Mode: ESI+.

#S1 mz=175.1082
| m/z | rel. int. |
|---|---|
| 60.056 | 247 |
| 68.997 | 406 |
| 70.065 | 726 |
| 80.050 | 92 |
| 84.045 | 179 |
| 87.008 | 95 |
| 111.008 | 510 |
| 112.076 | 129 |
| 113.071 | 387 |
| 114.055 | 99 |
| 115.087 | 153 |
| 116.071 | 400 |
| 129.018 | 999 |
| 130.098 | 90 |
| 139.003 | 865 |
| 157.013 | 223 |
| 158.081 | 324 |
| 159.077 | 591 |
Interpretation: Mass differences fit NH3 to 158.081, C2H4O2 to 115.087, C3H9NO2 to 84.045. Best ion formula, uncertain: C7H15N2O3+. Retention time: 0.3 min.

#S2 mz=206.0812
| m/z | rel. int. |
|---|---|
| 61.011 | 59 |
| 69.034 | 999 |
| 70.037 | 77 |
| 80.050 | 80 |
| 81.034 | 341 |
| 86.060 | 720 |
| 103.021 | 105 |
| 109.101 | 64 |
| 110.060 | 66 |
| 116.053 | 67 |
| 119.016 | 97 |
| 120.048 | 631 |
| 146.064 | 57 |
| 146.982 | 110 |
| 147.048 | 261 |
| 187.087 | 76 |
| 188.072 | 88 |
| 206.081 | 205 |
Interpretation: Ion formula C11H12NO3+; adduct and structure open. This scan alone may not settle the call. Retention time: 1.3 min.

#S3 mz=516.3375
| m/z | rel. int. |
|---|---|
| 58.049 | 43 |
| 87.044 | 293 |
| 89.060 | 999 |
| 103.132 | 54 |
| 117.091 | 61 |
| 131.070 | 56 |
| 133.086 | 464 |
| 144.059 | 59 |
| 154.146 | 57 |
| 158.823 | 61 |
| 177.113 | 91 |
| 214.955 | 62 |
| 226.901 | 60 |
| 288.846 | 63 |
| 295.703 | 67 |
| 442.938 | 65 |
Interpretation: Best ion formula, uncertain: C23H50NO11+. Retention time: 3.2 min.
Structure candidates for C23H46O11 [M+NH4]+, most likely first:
C=CCOCCOCCOCCOCCOCCOCCOCCOCCOCCOCCO, p=15%
C=C(C)OCCOCCOCCOCCOCCOCCOCCOCCOCCOCCO (in silico), p=7%
something else, p=78%

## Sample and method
Organism: Homo sapiens
Acquired on: Q Exactive
Sample metadata: material: human milk
Repository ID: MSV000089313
